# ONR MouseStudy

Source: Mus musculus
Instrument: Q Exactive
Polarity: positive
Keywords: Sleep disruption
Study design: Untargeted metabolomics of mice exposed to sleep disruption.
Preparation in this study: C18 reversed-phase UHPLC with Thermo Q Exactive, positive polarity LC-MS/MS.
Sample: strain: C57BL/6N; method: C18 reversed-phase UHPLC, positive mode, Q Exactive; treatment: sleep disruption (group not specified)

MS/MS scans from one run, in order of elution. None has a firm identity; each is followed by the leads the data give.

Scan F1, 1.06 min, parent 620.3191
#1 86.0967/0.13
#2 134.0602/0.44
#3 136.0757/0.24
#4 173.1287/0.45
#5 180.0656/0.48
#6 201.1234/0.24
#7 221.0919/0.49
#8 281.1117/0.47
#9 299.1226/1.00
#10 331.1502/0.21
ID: Small ions: 86.0967 C5H12N+.

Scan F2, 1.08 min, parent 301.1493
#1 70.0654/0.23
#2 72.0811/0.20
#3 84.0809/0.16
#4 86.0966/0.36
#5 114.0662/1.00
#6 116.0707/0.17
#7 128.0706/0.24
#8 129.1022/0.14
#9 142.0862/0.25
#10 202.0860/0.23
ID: Likely formula C12H20N4O5 ([M+H]+, ion C12H21N4O5+).
Fragment ions: 70.0654 = C4H8N+; 72.0811 = C4H10N+; 84.0809 = C5H10N+; 86.0966 = C5H12N+; 114.0662 = C4H8N3O+ (C8H13NO4 lost); 128.0706 = C6H10NO2+ (C6H11N3O3 lost); 129.1022 = C6H13N2O+ (C6H8N2O4 lost); 142.0862 = C7H12NO2+ (C5H9N3O3 lost); 202.0860 = C10H10N4O+•

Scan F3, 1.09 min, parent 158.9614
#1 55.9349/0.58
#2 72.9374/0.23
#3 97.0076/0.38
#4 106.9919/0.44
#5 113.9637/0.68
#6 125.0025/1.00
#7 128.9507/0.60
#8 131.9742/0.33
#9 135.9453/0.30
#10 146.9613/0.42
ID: Likely inorganic or metal-containing ion.

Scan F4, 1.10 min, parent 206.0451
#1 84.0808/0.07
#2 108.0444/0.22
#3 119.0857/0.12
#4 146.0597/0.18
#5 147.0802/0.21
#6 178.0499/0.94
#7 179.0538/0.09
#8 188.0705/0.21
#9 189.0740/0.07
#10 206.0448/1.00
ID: [M+H]+ of C10H7NO4, probably xanthurenic acid, O=C(O)c1cc(O)c2cccc(O)c2n1.
Candidates for C10H7NO4 [M+H]+, with the chance of each: xanthurenic acid, O=C(O)c1cc(O)c2cccc(O)c2n1: 88%; none of these: 12%
Fragment ions: 108.0444 = C6H6NO+ (C4H2O3 lost); 178.0499 = C9H8NO3+ (CO lost); 206.0448 = C10H8NO4+ (precursor)

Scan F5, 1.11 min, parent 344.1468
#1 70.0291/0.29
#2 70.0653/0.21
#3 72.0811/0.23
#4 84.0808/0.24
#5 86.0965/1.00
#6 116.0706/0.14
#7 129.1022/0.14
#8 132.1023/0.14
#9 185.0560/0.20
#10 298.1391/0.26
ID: Best ion formula, uncertain: C14H22N3O7+. This scan alone may not settle the call.
Fragment ions: 70.0291 = C3H4NO+; 70.0653 = C4H8N+; 72.0811 = C4H10N+; 84.0808 = C5H10N+; 86.0965 = C5H12N+; 116.0706 = C5H10NO2+; 129.1022 = C6H13N2O+; 132.1023 = C6H14NO2+; 185.0560 = C7H9N2O4+ (C7H13NO3 lost); 298.1391 = C13H20N3O5+ (CH2O2 lost)

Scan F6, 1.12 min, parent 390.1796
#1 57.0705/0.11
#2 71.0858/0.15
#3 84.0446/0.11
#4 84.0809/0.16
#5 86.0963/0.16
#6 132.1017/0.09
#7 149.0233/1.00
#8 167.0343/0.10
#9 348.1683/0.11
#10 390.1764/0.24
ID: Losses from the precursor: C2H2O to 348.1683. Small ions: 86.0963 C5H12N+, 84.0809 C5H10N+, 84.0446 C4H6NO+, 71.0858 C5H11+, 57.0705 C4H9+.

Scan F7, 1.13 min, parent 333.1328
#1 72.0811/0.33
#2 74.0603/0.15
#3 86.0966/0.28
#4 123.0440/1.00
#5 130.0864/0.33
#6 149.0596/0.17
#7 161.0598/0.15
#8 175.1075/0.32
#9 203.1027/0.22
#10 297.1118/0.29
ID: Losses from the precursor: 2 H2O to 297.1118. Small ions: 86.0966 C5H12N+, 74.0603 C3H8NO+, 72.0811 C4H10N+.

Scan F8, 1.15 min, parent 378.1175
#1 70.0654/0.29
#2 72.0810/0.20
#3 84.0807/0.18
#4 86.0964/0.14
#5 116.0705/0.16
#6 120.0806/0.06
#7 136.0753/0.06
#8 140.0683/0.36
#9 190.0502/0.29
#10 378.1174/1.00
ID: Small ions: 120.0806 C8H10N+, 116.0705 C5H10NO2+, 86.0964 C5H12N+, 84.0807 C5H10N+, 72.0810 C4H10N+, 70.0654 C4H8N+.
